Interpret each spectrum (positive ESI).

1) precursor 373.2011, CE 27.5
67.0551:226[C5H7+] 79.0549:201[C6H7+] 81.0343:395[C5H5O+] 81.0706:186[C6H9+] 131.0859:148[C10H11+] 153.0549:350[C8H9O3+] 167.0341:999[C8H7O4+] 204.0419:212[C11H8O4+•] 219.0654:957[C12H11O4+ (C10H18O lost)] 233.1538:263[C15H21O2+ (C7H8O3 lost)]
-> C22H29O5+; most likely C22H28O5 as [M+H]+. No structure assigned.
Chance of each structure for C22H28O5 [M+H]+: COc1cc(O)c(C(=O)CCCCCCCCc2ccc(O)cc2)c(O)c1 (in silico) (0.19); COc1cc(O)cc(O)c1C(=O)CCCCCCCCc1ccc(O)cc1 (in silico) (0.03); something else (0.78)

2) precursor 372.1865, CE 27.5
59.0500:574[C3H7O+] 69.0344:448[C4H5O+] 73.0292:320[C3H5O2+] 73.0656:738[C4H9O+] 85.0291:999[C4H5O2+] 91.0581:392 97.0289:629[C5H5O2+] 109.0289:353[C6H5O2+] 127.0391:538[C6H7O3+] 145.0496:559[C6H9O4+]
-> Ion formula probably C14H30NO10+.
Chance of each structure for C14H26O10 [M+NH4]+: CCC1OC(OCC2OC(OC)C(O)C(O)C2O)C(O)C(O)C1O (0.07); COC1OC(CO)C(OC2OC(CO)C(C)C(O)C2O)C(O)C1O (0.06); COC1OC(COC2OC(CO)C(C)C(O)C2O)C(O)C(O)C1O (0.04); CCCOC1OC(CO)C(O)C(O)C1OC1OCC(O)C(O)C1O (0.03); something else (0.80)

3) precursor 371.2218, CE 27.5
67.0550:51[C5H7+] 79.0550:37[C6H7+] 153.0549:57[C8H9O3+] 167.0340:115[C8H7O4+] 204.0419:166[C11H8O4+•] 205.0496:75[C11H9O4+ (C12H22 lost)] 206.0575:111[C11H10O4+•] 219.0653:626[C12H11O4+ (C11H20 lost)] 220.0717:44 371.2217:999[C23H31O4+ (precursor)]
-> C23H31O4+; most likely C23H30O4 as [M+H]+. No structure assigned.

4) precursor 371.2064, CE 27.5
71.0499:53[C4H7O+] 85.0290:91[C4H5O2+] 95.0497:999[C6H7O+] 99.0445:199[C5H7O2+] 137.0599:115[C8H9O2+] 153.0909:277[C9H13O2+] 167.0705:56[C9H11O3+] 209.1537:265[C13H21O2+ (C6H10O5 lost)] 217.0856:94 353.1371:59
-> C19H31O7+; most likely C19H30O7 as [M+H]+. No structure assigned.

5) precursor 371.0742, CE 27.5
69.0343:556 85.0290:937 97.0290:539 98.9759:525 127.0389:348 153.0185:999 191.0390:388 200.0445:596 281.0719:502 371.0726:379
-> Small ions: 127.0389 C6H7O3+, 97.0290 C5H5O2+, 85.0290 C4H5O2+.

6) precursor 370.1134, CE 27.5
85.0290:51[C4H5O2+] 91.0580:61 128.0497:49[C9H6N+] 146.0602:999[C9H8NO+] 153.0185:41[C7H5O4+] 158.0605:38 160.0755:50[C10H10NO+] 188.0706:130[C11H10NO2+ (C5H10O7 lost)] 190.0504:89[C10H8NO3+ (C6H12O6 lost)] 208.0604:43[C10H10NO4+ (C6H10O5 lost)]
-> C16H20NO9+; most likely C16H19NO9 as [M+H]+. No structure assigned.
Chance of each structure for C16H19NO9 [M+H]+: O=C(O)CC1(O)C(=O)N(C2OC(CO)C(O)C(O)C2O)c2ccccc21 (0.09); O=C(O)CC1(OC2OC(CO)C(O)C(O)C2O)C(=O)Nc2ccccc21 (0.05); something else (0.86)

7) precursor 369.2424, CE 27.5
67.0551:261[C5H7+] 81.0706:365[C6H9+] 91.0548:216[C7H7+] 95.0861:299[C7H11+] 131.0857:204[C10H11+] 167.0704:999[C9H11O3+] 191.0703:290[C11H11O3+ (C13H22 lost)] 215.1796:311[C16H23+ (C8H10O3 lost)] 231.1017:321[C14H15O3+ (C10H18 lost)] 369.2429:840[C24H33O3+ (precursor)]
-> Ion formula probably C24H33O3+.

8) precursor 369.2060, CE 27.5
67.0551:173[C5H7+] 79.0550:181[C6H7+] 81.0706:139[C6H9+] 91.0549:103[C7H7+] 93.0706:143[C7H9+] 167.0341:478[C8H7O4+] 206.0576:154[C11H10O4+•] 219.0654:999[C12H11O4+ (C11H18 lost)] 245.0810:210[C14H13O4+ (C9H16 lost)] 369.2062:808[C23H29O4+ (precursor)]
-> C23H29O4+; most likely C23H28O4 as [M+H]+. No structure assigned.

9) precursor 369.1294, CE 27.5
69.0344:61[C4H5O+] 73.0656:92[C4H9O+] 85.0291:116[C4H5O2+] 97.0291:36 127.0393:32 163.0502:82[C8H7N2O2+] 173.0708:36 189.0660:61[C10H9N2O2+ (C6H12O6 lost)] 207.0767:999[C10H11N2O3+ (C6H10O5 lost)] 369.1273:49[C16H21N2O8+ (precursor)]
-> C16H21N2O8+; most likely C16H20N2O8 as [M+H]+. No structure assigned.

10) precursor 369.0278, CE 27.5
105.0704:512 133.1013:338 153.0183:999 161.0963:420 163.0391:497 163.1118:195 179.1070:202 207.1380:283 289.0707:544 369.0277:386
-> Candidate ion formulas, none certain: C15H13O9S+ (70% of fragment height). Neutral losses: SO3 to 289.0707. Small ions: 163.1118 C11H15O+, 133.1013 C10H13+, 105.0704 C8H9+.

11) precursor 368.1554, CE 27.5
69.0343:41[C4H5O+] 85.0291:53[C4H5O2+] 102.0553:29 128.0708:156[C6H10NO2+] 132.0656:45[C5H10NO3+] 152.0708:29 170.0814:42[C8H12NO3+ (C6H14O7 lost)] 188.0918:91[C8H14NO4+ (C6H12O6 lost)] 206.1024:805[C8H16NO5+ (C6H10O5 lost)] 368.1551:999[C14H26NO10+ (precursor)]
-> Ion formula probably C14H26NO10+.

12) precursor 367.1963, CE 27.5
69.0343:330[C4H5O+] 79.0551:312[C6H7+] 81.0341:277[C5H5O+] 81.0706:868[C6H9+] 85.0290:443[C4H5O2+] 127.0390:278[C6H7O3+] 147.0913:539 169.1228:349[C10H17O2+ (C6H14O7 lost)] 187.1330:757[C10H19O3+ (C6H12O6 lost)] 281.1489:999
-> Ion formula probably C16H31O9+.
Chance of each structure for C16H30O9 [M+H]+: 7-Methyl-3-methylene-1,2,6,7-octanetetrol 2-glucoside, C=C(CCC(O)C(C)(C)O)C(CO)OC1OC(CO)C(O)C(O)C1O (0.14); 3-O-mannosyl-3,5-dihydrodecanoic acid, CCCCCC(O)CC(CC(=O)O)OC1OC(CO)C(O)C(O)C1O (0.03); C=C(CCC(O)C(C)(C)OC1OC(CO)C(O)C(O)C1O)C(O)CO (0.03); something else (0.80)

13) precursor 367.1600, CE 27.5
55.0551:139[C4H7+] 69.0343:391[C4H5O+] 73.0656:999[C4H9O+] 83.0498:103[C5H7O+] 85.0291:271[C4H5O2+] 87.0447:202[C4H7O2+] 97.0290:248[C5H5O2+] 123.0657:107[C4H11O4+] 127.0391:162[C6H7O3+] 167.0707:173[C9H11O3+]
-> C15H27O10+; most likely C15H26O10 as [M+H]+. No structure assigned.

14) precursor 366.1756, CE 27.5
62.0609:417[C2H8NO+] 71.0499:81[C4H7O+] 73.0655:99[C4H9O+] 74.0607:65[C3H8NO+] 85.0292:91[C4H5O2+] 86.0607:185[C4H8NO+] 86.0970:70[C5H12N+] 104.0711:999[C4H10NO2+] 127.0393:59[C6H7O3+] 132.0889:66
-> Ion formula probably C15H28NO9+.

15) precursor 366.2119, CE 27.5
67.0551:74[C5H7+] 69.0706:219[C5H9+] 81.0706:285[C6H9+] 85.0291:158[C4H5O2+] 109.1018:121[C8H13+] 123.1171:999[C9H15+] 147.0442:242[C9H7O2+] 151.1118:291[C10H15O+] 169.1225:207[C10H17O2+ (C6H15NO6 lost)] 277.0533:202
-> Ion formula probably C16H32NO8+.

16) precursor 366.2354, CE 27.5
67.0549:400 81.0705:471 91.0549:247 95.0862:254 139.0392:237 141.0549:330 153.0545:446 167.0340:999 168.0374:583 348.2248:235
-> Neutral losses: H2O to 348.2248. Small ions: 153.0545 C8H9O3+, 141.0549 C7H9O3+, 139.0392 C7H7O3+.

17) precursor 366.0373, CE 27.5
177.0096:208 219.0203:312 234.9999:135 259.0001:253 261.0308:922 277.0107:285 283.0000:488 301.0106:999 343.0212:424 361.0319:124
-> Reads as metal adduct ion.

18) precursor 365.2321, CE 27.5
67.0551:175[C5H7+] 69.0707:144[C5H9+] 71.0500:283[C4H7O+] 71.0863:176[C5H11+] 81.0706:229[C6H9+] 95.0861:288[C7H11+] 109.1017:149[C8H13+] 189.1639:183[C14H21+ (C7H12O5 lost)] 197.1902:999[C13H25O+ (C8H8O4 lost)] 225.1852:452[C14H25O2+ (C7H8O3 lost)]
-> C21H33O5+; most likely C21H32O5 as [M+H]+. No structure assigned.

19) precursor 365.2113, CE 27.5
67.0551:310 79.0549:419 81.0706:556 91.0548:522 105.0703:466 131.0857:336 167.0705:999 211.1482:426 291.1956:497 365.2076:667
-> Small ions: 167.0705 C9H11O3+, 131.0857 C10H11+, 105.0703 C8H9+, 91.0548 C7H7+. Possible markers: 91.0548 (benzyl or tropylium).

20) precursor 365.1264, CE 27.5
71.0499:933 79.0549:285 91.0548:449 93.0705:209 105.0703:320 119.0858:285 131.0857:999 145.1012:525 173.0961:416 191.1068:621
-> Small ions: 145.1012 C11H13+, 131.0857 C10H11+, 119.0858 C9H11+, 105.0703 C8H9+, 93.0705 C7H9+, 91.0548 C7H7+. Possible markers: 91.0548 (benzyl or tropylium).

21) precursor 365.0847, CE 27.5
185.0425:459[C6H10NaO5+ (C9H8O4 lost)] 203.0529:999[C6H12NaO6+ (C9H6O3 lost)] 245.0500:117
-> [M+Na]+ of C15H18O9; probably Caffeic acid hexoside, O=C(C=Cc1ccc(O)c(O)c1)OC1OC(CO)C(O)C(O)C1O or a near isomer.
Chance of each structure for C15H18O9 [M+Na]+: Caffeic acid hexoside, O=C(C=Cc1ccc(O)c(O)c1)OC1OC(CO)C(O)C(O)C1O (0.17); O=CC(OC(=O)C=Cc1ccc(O)c(O)c1)C(O)C(O)C(O)CO (0.04); something else (0.79)

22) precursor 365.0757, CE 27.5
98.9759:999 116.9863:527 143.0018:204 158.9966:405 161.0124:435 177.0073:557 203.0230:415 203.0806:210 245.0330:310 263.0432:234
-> Neutral losses: C6H10O5 to 203.0230.

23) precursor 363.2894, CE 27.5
55.0551:169[C4H7+] 57.0708:178[C4H9+] 69.0707:211[C5H9+] 81.0706:133[C6H9+] 83.0134:182[C4H3O2+] 125.0235:169[C6H5O3+] 141.0547:170[C7H9O3+] 153.0547:218[C8H9O3+] 251.1643:128[C15H23O3+ (C8H16 lost)] 363.2896:999[C23H39O3+ (precursor)]
-> Ion formula probably C23H39O3+.

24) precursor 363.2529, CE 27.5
55.0552:34 69.0707:33 72.0816:60 83.0862:24 127.0392:41[C6H7O3+] 139.0391:119[C7H7O3+] 153.0183:999[C7H5O4+] 155.0339:30 181.0497:68[C9H9O4+ (C13H26 lost)] 363.2530:201[C22H35O4+ (precursor)]
-> Tentatively 1-(2,4,6-trihydroxyphenyl)hexadec-4-en-1-one, CCCCCCCCCCCC=CCCC(=O)c1c(O)cc(O)cc1O or a related isomer (C22H34O4, [M+H]+).
Chance of each structure for C22H34O4 [M+H]+: 1-(2,4,6-trihydroxyphenyl)hexadec-4-en-1-one, CCCCCCCCCCCC=CCCC(=O)c1c(O)cc(O)cc1O (0.54); something else (0.46)

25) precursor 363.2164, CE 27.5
67.0551:300[C5H7+] 79.0550:145[C6H7+] 81.0706:272[C6H9+] 93.0705:240[C7H9+] 95.0862:176[C7H11+] 107.0860:133[C8H11+] 121.1015:194[C9H13+] 141.0547:154[C7H9O3+] 153.0547:223[C8H9O3+] 167.0341:999[C8H7O4+ (C13H24O lost)]
-> C21H31O5+; most likely C21H30O5 as [M+H]+. No structure assigned.

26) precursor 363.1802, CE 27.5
67.0551:264[C5H7+] 79.0550:345[C6H7+] 81.0707:214[C6H9+] 91.0549:201[C7H7+] 93.0706:563[C7H9+] 107.0861:192[C8H11+] 135.1170:499[C10H15+] 139.0393:232[C7H7O3+] 153.0184:999[C7H5O4+] 181.0493:197[C9H9O4+ (C11H18O2 lost)]
-> C20H27O6+; most likely C20H26O6 as [M+H]+. No structure assigned.

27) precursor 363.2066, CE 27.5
81.0707:24 118.0654:294[C8H8N+] 132.0807:26 144.0808:109[C10H10N+] 146.0601:434[C9H8NO+] 167.0705:75 170.0602:35 176.1435:999[C12H18N+ (C11H9NO2 lost)] 188.0706:309[C11H10NO2+ (C12H17N lost)] 363.2070:211[C23H27N2O2+ (precursor)]
-> Ion formula probably C23H27N2O2+.

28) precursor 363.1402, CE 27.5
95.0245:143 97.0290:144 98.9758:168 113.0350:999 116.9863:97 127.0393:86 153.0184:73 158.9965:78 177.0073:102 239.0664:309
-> Small ions: 127.0393 C6H7O3+, 113.0350 C4H5N2O2+, 97.0290 C5H5O2+, 95.0245 C4H3N2O+.

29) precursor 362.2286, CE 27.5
55.0551:127[C4H7+] 70.0659:206[C4H8N+] 72.0816:999[C4H10N+] 83.0499:161[C5H7O+] 84.0815:142[C5H10N+] 102.0919:240[C5H12NO+] 187.1080:289[C8H15N2O3+ (C8H17NO3 lost)] 199.1442:138[C10H19N2O2+ (C6H13NO4 lost)] 227.1393:232[C11H19N2O3+ (C5H13NO3 lost)] 286.1764:209[C13H24N3O4+ (C3H8O2 lost)]
-> Ion formula probably C16H32N3O6+.

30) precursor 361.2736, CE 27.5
55.0551:559[C4H7+] 67.0551:330[C5H7+] 69.0707:592[C5H9+] 81.0706:386[C6H9+] 83.0862:278[C6H11+] 95.0860:336[C7H11+] 125.0235:249[C6H5O3+] 153.0546:323[C8H9O3+] 251.1643:249[C15H23O3+ (C8H14 lost)] 361.2734:999[C23H37O3+ (precursor)]
-> C23H37O3+; most likely C23H36O3 as [M+H]+. No structure assigned.
Chance of each structure for C23H36O3 [M+H]+: CCCCCC=CCC=CCCCCCCCc1cc(O)c(C)c(=O)o1 (in silico) (0.07); CCCCCC=CCC=CCCCCCCCc1oc(=O)cc(O)c1C (in silico) (0.05); something else (0.88)

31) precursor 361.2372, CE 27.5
67.0551:715[C5H7+] 69.0707:472[C5H9+] 81.0706:999[C6H9+] 93.0704:608[C7H9+] 95.0861:884[C7H11+] 97.0654:619[C6H9O+] 139.0390:607[C7H7O3+] 141.0547:480[C7H9O3+] 167.0340:650[C8H7O4+ (C14H26 lost)] 305.2111:730[C19H29O3+ (C3H4O lost)]
-> C22H33O4+; most likely C22H32O4 as [M+H]+. No structure assigned.

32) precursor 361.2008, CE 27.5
55.0187:265[C3H3O+] 69.0707:296[C5H9+] 97.0653:455[C6H9O+] 105.0704:210[C8H9+] 123.0807:500[C8H11O+] 141.0547:478[C7H9O3+] 151.0754:297[C9H11O2+] 167.0340:999[C8H7O4+ (C13H22O lost)] 203.1432:177[C14H19O+ (C7H10O4 lost)] 221.1536:399[C14H21O2+ (C7H8O3 lost)]
-> C21H29O5+; most likely C21H28O5 as [M+H]+. No structure assigned.

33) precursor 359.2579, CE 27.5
67.0551:864[C5H7+] 79.0549:204[C6H7+] 81.0706:999[C6H9+] 93.0705:203[C7H9+] 95.0861:773[C7H11+] 109.1016:408[C8H13+] 153.0548:254[C8H9O3+] 237.1484:214[C14H21O3+ (C9H14 lost)] 251.1644:243[C15H23O3+ (C8H12 lost)] 359.2581:830[C23H35O3+ (precursor)]
-> C23H35O3+; most likely C23H34O3 as [M+H]+. No structure assigned.

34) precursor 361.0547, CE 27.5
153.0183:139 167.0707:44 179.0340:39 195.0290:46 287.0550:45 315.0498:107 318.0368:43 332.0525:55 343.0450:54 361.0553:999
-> Likely calcium adduct ion: CaC11H17N2O9+.

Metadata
Study organism: Syzygium hancei
Instrument: Q Exactive
Title: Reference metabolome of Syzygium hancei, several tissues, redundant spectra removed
